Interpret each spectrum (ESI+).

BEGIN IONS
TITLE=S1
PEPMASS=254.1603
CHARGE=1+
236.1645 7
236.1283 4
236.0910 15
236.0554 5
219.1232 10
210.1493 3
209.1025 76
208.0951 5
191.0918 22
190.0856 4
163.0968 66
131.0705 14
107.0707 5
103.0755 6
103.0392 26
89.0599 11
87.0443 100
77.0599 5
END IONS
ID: Likely formula C10H20O6 ([M+NH4]+, ion C10H24NO6+). (p = 0.78). Eluted at 2.0 min.
Fragment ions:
  219.1232: C10H19O5+ (H2O + NH3 lost)
  209.1025: C8H17O6+ (C2H7N lost)
  191.0918: C8H15O5+ (C2H9NO lost)
  163.0968: C7H15O4+ (C3H9NO2 lost)
  131.0705: C6H11O3+ (C4H13NO3 lost)
  107.0707: C4H11O3+ (C6H13NO3 lost)
  103.0755: C5H11O2+ (C5H13NO4 lost)
  103.0392: C4H7O3+ (C6H17NO3 lost)
  89.0599: C4H9O2+ (C6H15NO4 lost)
  87.0443: C4H7O2+ (C6H17NO4 lost)
  77.0599: C3H9O2+ (C7H15NO4 lost)

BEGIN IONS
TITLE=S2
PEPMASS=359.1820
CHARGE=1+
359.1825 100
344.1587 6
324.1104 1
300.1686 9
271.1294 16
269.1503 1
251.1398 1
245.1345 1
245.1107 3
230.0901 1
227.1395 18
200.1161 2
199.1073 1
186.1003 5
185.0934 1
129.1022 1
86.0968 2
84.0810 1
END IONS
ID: Likely formula C16H26N2O7 ([M+H]+, ion C16H27N2O7+). (p = 0.75). Eluted at 2.0 min.
Fragment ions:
  359.1825: precursor
  344.1587: C15H24N2O7+•
  300.1686: C14H24N2O5+•
  271.1294: C12H19N2O5+ (C4H8O2 lost)
  227.1395: C11H19N2O3+ (C5H8O4 lost)
  199.1073: C9H15N2O3+ (C7H12O4 lost)
  185.0934: C8H13N2O3+ (C8H14O4 lost)
  129.1022: C6H13N2O+
  86.0968: C5H12N+

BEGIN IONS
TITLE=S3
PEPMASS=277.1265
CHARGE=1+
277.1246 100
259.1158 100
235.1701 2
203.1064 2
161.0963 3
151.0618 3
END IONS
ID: Formula candidates: C16H21O2S+ 0.75. If right, neutral C16H20O2S, [M+H]+. Losses from the precursor: H2O to 259.1158. Eluted at 2.0 min.

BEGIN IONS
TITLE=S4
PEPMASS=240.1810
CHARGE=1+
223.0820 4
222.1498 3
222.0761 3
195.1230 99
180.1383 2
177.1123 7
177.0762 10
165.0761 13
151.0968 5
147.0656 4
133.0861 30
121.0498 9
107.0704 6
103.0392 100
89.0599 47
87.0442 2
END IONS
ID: Likely formula C10H22O5 ([M+NH4]+, ion C10H26NO5+). (p = 0.81). Eluted at 1.9 min.
Fragment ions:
  195.1230: C8H19O5+ (C2H7N lost)
  177.1123: C8H17O4+ (C2H9NO lost)
  151.0968: C6H15O4+ (C4H11NO lost)
  121.0498: C4H9O4+ (C6H17NO lost)
  107.0704: C4H11O3+ (C6H15NO2 lost)
  103.0392: C4H7O3+ (C6H19NO2 lost)
  89.0599: C4H9O2+ (C6H17NO3 lost)

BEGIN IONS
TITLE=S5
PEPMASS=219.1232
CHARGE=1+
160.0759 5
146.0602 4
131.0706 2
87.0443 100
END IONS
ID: Tentative composition C10H19O5+. (p = 0.62). Eluted at 2.2 min.
Fragment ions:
  87.0443: C4H7O2+ (C6H12O3 lost)

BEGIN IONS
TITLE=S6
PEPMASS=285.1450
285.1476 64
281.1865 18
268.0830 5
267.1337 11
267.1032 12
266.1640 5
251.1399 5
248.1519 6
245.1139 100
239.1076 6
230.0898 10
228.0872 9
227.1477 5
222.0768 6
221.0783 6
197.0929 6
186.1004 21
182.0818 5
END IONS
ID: Formula candidates: C13H21N2O5+ 0.88. If right, neutral C13H20N2O5, [M+H]+. If C13H21N2O5+: main product ions: 267.1337 C13H19N2O4+, 245.1139 C10H17N2O5+, 228.0872 C10H14NO5+, 222.0768 C11H12NO4+, 197.0929 C9H13N2O3+, 182.0818 C9H12NO3+. Losses from the precursor: H2O to 267.1337. Eluted at 2.1 min.

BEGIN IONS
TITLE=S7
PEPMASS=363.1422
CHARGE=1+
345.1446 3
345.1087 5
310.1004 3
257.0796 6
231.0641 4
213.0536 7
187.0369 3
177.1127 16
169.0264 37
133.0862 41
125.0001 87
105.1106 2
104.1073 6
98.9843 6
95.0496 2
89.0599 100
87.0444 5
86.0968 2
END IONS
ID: Tentatively hexaethylene glycol monophosphate, O=P(O)(O)OCCOCCOCCOCCOCCOCCO (C12H27O10P, [M+H]+). Class: Organic phosphoric acids and derivatives. (p = 0.65). Eluted at 1.9 min.
Chance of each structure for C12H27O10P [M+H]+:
  hexaethylene glycol monophosphate, O=P(O)(O)OCCOCCOCCOCCOCCOCCO (0.65)
  bis[2-[2-(2-hydroxyethoxy)ethoxy]ethyl] hydrogen phosphate, O=P(O)(OCCOCCOCCO)OCCOCCOCCO (0.11)
  other (0.24)
Fragment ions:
  257.0796: C8H18O7P+ (C4H10O3 lost)
  231.0641: C6H16O7P+ (C6H12O3 lost)
  213.0536: C6H14O6P+ (C6H14O4 lost)
  177.1127: C8H17O4+ (C4H11O6P lost)
  169.0264: C4H10O5P+ (C8H18O5 lost)
  125.0001: C2H6O4P+
  98.9843: H4O4P+
  89.0599: C4H9O2+
  87.0444: C4H7O2+

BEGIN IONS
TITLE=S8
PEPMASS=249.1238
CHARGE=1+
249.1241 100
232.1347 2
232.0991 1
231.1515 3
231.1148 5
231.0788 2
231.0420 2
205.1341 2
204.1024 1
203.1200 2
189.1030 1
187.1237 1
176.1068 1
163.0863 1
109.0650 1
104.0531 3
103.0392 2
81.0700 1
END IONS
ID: The ion is C13H17N2O3+. This scan alone may not settle the call. (p = 0.98). Eluted at 2.1 min.
Fragment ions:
  249.1241: precursor
  205.1341: C12H17N2O+ (CO2 lost)
  204.1024: C12H14NO2+ (CH3NO lost)
  189.1030: C11H13N2O+ (C2H4O2 lost)
  187.1237: C12H15N2+ (CH2O3 lost)
  176.1068: C11H14NO+ (C2H3NO2 lost)
  163.0863: C9H11N2O+ (C4H6O2 lost)
  109.0650: C7H9O+ (C6H8N2O2 lost)
  103.0392: C4H7O3+ (C9H10N2 lost)
  81.0700: C6H9+ (C7H8N2O3 lost)

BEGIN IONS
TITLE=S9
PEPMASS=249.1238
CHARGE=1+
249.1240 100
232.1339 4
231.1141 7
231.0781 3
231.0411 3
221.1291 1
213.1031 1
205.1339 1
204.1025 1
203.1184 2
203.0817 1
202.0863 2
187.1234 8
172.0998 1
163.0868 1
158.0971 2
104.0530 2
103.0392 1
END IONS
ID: Likely formula C13H16N2O3 ([M+H]+, ion C13H17N2O3+). (p = 0.87). Eluted at 2.0 min.
Fragment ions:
  249.1240: precursor
  231.1141: C13H15N2O2+ (H2O lost)
  221.1291: C12H17N2O2+ (CO lost)
  213.1031: C13H13N2O+ (2 H2O lost)
  205.1339: C12H17N2O+ (CO2 lost)
  204.1025: C12H14NO2+ (CH3NO lost)
  203.1184: C12H15N2O+ (CH2O2 lost)
  203.0817: C11H11N2O2+ (C2H6O lost)
  202.0863: C12H12NO2+ (CH5NO lost)
  187.1234: C12H15N2+ (CH2O3 lost)
  172.0998: C11H12N2+•
  163.0868: C9H11N2O+ (C4H6O2 lost)
  158.0971: C11H12N+ (C2H5NO3 lost)
  103.0392: C4H7O3+ (C9H10N2 lost)

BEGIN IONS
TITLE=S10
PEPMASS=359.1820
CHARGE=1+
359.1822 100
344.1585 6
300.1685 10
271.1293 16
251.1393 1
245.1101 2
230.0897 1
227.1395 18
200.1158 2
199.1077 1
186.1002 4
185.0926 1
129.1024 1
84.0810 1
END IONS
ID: Likely formula C16H26N2O7 ([M+H]+, ion C16H27N2O7+). (p = 0.75). Eluted at 2.2 min.
Fragment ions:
  359.1822: precursor
  344.1585: C15H24N2O7+•
  300.1685: C14H24N2O5+•
  271.1293: C12H19N2O5+ (C4H8O2 lost)
  251.1393: C13H19N2O3+ (C3H8O4 lost)
  227.1395: C11H19N2O3+ (C5H8O4 lost)
  199.1077: C9H15N2O3+ (C7H12O4 lost)
  185.0926: C8H13N2O3+ (C8H14O4 lost)
  129.1024: C6H13N2O+
  84.0810: C5H10N+

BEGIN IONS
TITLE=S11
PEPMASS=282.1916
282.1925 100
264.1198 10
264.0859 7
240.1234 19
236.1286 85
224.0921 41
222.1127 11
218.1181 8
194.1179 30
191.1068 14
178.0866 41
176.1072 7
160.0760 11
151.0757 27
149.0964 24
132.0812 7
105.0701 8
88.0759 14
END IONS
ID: Likely formula C12H27NO6 ([M+H]+, ion C12H28NO6+). Eluted at 1.9 min.

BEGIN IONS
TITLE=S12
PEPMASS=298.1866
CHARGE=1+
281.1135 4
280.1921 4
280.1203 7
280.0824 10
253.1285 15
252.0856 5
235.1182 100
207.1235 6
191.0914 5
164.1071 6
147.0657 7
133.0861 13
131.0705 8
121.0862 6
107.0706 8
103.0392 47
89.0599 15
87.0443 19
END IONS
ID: Likely formula C12H24O7 ([M+NH4]+, ion C12H28NO7+). (p = 0.86). Eluted at 2.3 min.
Fragment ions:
  253.1285: C10H21O7+ (C2H7N lost)
  235.1182: C10H19O6+ (C2H9NO lost)
  207.1235: C9H19O5+ (C3H9NO2 lost)
  164.1071: C10H14NO+ (C2H14O6 lost)
  147.0657: C6H11O4+ (C6H17NO3 lost)
  131.0705: C6H11O3+ (C6H17NO4 lost)
  121.0862: C5H13O3+ (C7H15NO4 lost)
  107.0706: C4H11O3+ (C8H17NO4 lost)
  103.0392: C4H7O3+ (C8H21NO4 lost)
  89.0599: C4H9O2+
  87.0443: C4H7O2+

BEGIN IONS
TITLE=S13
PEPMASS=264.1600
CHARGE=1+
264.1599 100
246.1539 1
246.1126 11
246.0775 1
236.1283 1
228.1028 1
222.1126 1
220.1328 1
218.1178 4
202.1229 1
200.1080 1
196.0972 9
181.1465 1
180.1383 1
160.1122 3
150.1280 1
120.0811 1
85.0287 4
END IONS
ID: Tentative composition C15H22NO3+. This scan alone may not settle the call. (p = 0.87). Eluted at 2.1 min.
Fragment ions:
  264.1599: precursor
  236.1283: C13H18NO3+ (C2H4 lost)
  222.1126: C12H16NO3+ (C3H6 lost)
  220.1328: C13H18NO2+ (C2H4O lost)
  218.1178: C13H16NO2+ (C2H6O lost)
  202.1229: C13H16NO+ (C2H6O2 lost)
  200.1080: C13H14NO+ (C2H8O2 lost)
  196.0972: C10H14NO3+ (C5H8 lost)
  180.1383: C11H18NO+ (C4H4O2 lost)
  160.1122: C11H14N+ (C4H8O3 lost)
  150.1280: C10H16N+ (C5H6O3 lost)
  120.0811: C8H10N+ (C7H12O3 lost)
  85.0287: C4H5O2+ (C11H17NO lost)

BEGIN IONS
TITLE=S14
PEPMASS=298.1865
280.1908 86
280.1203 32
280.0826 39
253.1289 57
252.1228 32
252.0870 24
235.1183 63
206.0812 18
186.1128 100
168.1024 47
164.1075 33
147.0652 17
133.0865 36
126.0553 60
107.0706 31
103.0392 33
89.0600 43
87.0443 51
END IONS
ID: Tentative composition C12H28NO7+. (p = 0.75). Eluted at 2.2 min.
Fragment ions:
  253.1289: C10H21O7+ (C2H7N lost)
  235.1183: C10H19O6+ (C2H9NO lost)
  186.1128: C9H16NO3+ (C3H12O4 lost)
  168.1024: C9H14NO2+ (C3H14O5 lost)
  164.1075: C10H14NO+ (C2H14O6 lost)
  147.0652: C6H11O4+ (C6H17NO3 lost)
  107.0706: C4H11O3+ (C8H17NO4 lost)
  103.0392: C4H7O3+ (C8H21NO4 lost)
  89.0600: C4H9O2+
  87.0443: C4H7O2+

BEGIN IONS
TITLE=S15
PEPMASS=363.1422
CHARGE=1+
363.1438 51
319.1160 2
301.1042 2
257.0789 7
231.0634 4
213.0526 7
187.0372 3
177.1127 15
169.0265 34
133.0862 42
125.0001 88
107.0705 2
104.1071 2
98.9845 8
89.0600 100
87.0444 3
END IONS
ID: Tentatively hexaethylene glycol monophosphate, O=P(O)(O)OCCOCCOCCOCCOCCOCCO (C12H27O10P, [M+H]+). Class: Organic phosphoric acids and derivatives. (p = 0.65). Eluted at 2.0 min.
Chance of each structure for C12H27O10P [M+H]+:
  hexaethylene glycol monophosphate, O=P(O)(O)OCCOCCOCCOCCOCCOCCO (0.65)
  bis[2-[2-(2-hydroxyethoxy)ethoxy]ethyl] hydrogen phosphate, O=P(O)(OCCOCCOCCO)OCCOCCOCCO (0.11)
  other (0.24)
Fragment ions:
  363.1438: precursor
  257.0789: C8H18O7P+ (C4H10O3 lost)
  213.0526: C6H14O6P+ (C6H14O4 lost)
  177.1127: C8H17O4+ (C4H11O6P lost)
  169.0265: C4H10O5P+ (C8H18O5 lost)
  125.0001: C2H6O4P+
  98.9845: H4O4P+
  89.0600: C4H9O2+

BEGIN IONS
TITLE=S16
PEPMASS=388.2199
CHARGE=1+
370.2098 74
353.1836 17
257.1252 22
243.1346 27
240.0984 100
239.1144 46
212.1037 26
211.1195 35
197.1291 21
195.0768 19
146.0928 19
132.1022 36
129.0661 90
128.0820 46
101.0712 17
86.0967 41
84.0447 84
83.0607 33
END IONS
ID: [M+H]+ of C16H29N5O6; a weak lead is Gln-Gln-Ile, CCC(C)C(NC(=O)C(CCC(N)=O)NC(=O)C(N)CCC(N)=O)C(=O)O or something close to it. (p = 0.51). Eluted at 2.3 min.
Chance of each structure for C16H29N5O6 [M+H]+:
  Gln-Gln-Leu, CC(C)CC(NC(=O)C(CCC(N)=O)NC(=O)C(N)CCC(N)=O)C(=O)O (0.28)
  Gln-Gln-Ile, CCC(C)C(NC(=O)C(CCC(N)=O)NC(=O)C(N)CCC(N)=O)C(=O)O (0.15)
  other (0.57)
Fragment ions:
  370.2098: C16H28N5O5+ (H2O lost)
  353.1836: C16H25N4O5+ (H2O + NH3 lost)
  257.1252: C10H17N4O4+ (C6H13NO2 lost)
  243.1346: C11H19N2O4+ (C5H11N3O2 lost)
  240.0984: C10H14N3O4+ (C6H16N2O2 lost)
  239.1144: C10H15N4O3+ (C6H15NO3 lost)
  212.1037: C9H14N3O3+ (C7H16N2O3 lost)
  211.1195: C9H15N4O2+ (C7H15NO4 lost)
  197.1291: C10H17N2O2+ (C6H13N3O4 lost)
  195.0768: C9H11N2O3+ (C7H19N3O3 lost)
  146.0928: C5H12N3O2+
  132.1022: C6H14NO2+
  129.0661: C5H9N2O2+
  128.0820: C5H10N3O+
  101.0712: C4H9N2O+
  86.0967: C5H12N+
  84.0447: C4H6NO+
  83.0607: C4H7N2+

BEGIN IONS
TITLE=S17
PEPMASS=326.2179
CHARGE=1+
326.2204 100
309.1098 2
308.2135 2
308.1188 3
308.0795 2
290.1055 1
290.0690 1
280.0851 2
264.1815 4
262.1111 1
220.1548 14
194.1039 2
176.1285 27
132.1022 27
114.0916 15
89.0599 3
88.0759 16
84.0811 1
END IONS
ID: Formula candidates: C14H32NO7+ 0.64. If C14H32NO7+: fragment formulas: 264.1815 C12H26NO5+, 220.1548 C10H22NO4+, 176.1285 C8H18NO3+, 89.0599 C4H9O2+. Eluted at 1.9 min.

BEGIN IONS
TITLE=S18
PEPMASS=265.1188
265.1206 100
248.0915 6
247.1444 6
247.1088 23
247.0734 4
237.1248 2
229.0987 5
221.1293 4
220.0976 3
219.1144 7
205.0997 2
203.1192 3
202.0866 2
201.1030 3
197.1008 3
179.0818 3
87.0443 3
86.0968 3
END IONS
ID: Losses from the precursor: NH3 to 248.0915, H2O to 247.1088, 2 H2O to 229.0987, CH2O2 to 219.1144. By mass alone: 87.0443 C4H7O2+, 86.0968 C5H12N+. Eluted at 2.1 min.

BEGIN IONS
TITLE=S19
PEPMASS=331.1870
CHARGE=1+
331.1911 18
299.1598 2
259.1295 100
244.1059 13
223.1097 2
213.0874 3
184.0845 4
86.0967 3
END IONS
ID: Formula candidates: C15H27N2O6+ 0.77. If right, neutral C15H26N2O6, [M+H]+. Eluted at 2.1 min.

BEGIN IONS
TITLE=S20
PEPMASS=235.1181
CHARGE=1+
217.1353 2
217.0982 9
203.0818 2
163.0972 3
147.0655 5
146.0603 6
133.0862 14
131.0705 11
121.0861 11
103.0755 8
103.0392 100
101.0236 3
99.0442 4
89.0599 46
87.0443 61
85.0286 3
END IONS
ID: Likely formula C10H18O6 ([M+H]+, ion C10H19O6+). (p = 0.71). Eluted at 2.3 min.
Chance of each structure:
  O=C1COCCOCCOCCOCCO1 as [M+H]+ (in silico) (0.12)
  O=C(CO)OCCOCCOCCOCCO as [M+H-H2O]+ (0.05)
  other (0.83)
Fragment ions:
  147.0655: C6H11O4+ (C4H8O2 lost)
  131.0705: C6H11O3+ (C4H8O3 lost)
  121.0861: C5H13O3+ (C5H6O3 lost)
  103.0755: C5H11O2+ (C5H8O4 lost)
  103.0392: C4H7O3+ (C6H12O3 lost)
  99.0442: C5H7O2+ (C5H12O4 lost)
  89.0599: C4H9O2+ (C6H10O4 lost)
  87.0443: C4H7O2+ (C6H12O4 lost)

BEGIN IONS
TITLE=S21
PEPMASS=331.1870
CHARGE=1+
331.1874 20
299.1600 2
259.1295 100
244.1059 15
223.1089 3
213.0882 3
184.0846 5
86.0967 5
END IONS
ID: Tentative composition C15H27N2O6+. This ion alone may not settle the call. (p = 0.58). Eluted at 2.0 min.
Fragment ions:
  331.1874: precursor
  259.1295: C11H19N2O5+ (C4H8O lost)
  244.1059: C10H16N2O5+•
  86.0967: C5H12N+

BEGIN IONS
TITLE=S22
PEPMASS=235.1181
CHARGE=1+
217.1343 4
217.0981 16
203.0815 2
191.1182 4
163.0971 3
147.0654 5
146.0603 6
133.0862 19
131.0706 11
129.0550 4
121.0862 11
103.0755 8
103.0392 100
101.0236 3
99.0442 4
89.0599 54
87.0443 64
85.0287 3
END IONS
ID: Formula candidates: C10H19O6+ 0.79. If right, neutral C10H18O6, [M+H]+. If C10H19O6+: peaks explained: 147.0654 C6H11O4+, 131.0706 C6H11O3+, 129.0550 C6H9O3+, 121.0862 C5H13O3+, 103.0755 C5H11O2+, 103.0392 C4H7O3+, 99.0442 C5H7O2+, 89.0599 C4H9O2+, 87.0443 C4H7O2+. Losses from the precursor: C6H10O4 to 89.0599. Eluted at 2.2 min.

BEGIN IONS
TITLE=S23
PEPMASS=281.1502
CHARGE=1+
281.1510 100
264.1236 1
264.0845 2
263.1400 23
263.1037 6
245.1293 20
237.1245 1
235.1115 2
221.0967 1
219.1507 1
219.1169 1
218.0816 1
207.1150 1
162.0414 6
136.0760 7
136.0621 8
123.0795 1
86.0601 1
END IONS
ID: The ion is C14H21N2O4+. This scan alone may not settle the call. (p = 0.92). Eluted at 2.2 min.
Fragment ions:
  281.1510: precursor
  264.1236: C14H18NO4+ (NH3 lost)
  263.1400: C14H19N2O3+ (H2O lost)
  245.1293: C14H17N2O2+ (2 H2O lost)
  237.1245: C12H17N2O3+ (C2H4O lost)
  218.0816: C12H12NO3+ (C2H9NO lost)
  136.0760: C8H10NO+ (C6H11NO3 lost)
  86.0601: C4H8NO+ (C10H13NO3 lost)

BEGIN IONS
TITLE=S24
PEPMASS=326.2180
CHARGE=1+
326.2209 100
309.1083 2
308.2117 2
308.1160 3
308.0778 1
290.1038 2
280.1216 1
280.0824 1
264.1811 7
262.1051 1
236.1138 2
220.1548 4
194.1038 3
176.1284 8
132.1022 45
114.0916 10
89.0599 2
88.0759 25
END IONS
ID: Formula candidates: C14H32NO7+ 0.58. If C14H32NO7+: assigned ions: 264.1811 C12H26NO5+, 220.1548 C10H22NO4+, 176.1284 C8H18NO3+, 89.0599 C4H9O2+. Eluted at 2.0 min.

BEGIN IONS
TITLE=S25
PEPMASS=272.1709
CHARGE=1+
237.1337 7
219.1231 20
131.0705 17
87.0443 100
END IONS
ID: Likely formula C10H22O7 ([M+NH4]+, ion C10H26NO7+). (p = 0.83). Eluted at 2.1 min.
Fragment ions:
  237.1337: C10H21O6+ (H2O + NH3 lost)
  219.1231: C10H19O5+ (2 H2O + NH3 lost)
  131.0705: C6H11O3+ (C4H15NO4 lost)
  87.0443: C4H7O2+ (C6H19NO5 lost)

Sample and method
Source given for the study: environmental samples
Instrument: Q Exactive
Study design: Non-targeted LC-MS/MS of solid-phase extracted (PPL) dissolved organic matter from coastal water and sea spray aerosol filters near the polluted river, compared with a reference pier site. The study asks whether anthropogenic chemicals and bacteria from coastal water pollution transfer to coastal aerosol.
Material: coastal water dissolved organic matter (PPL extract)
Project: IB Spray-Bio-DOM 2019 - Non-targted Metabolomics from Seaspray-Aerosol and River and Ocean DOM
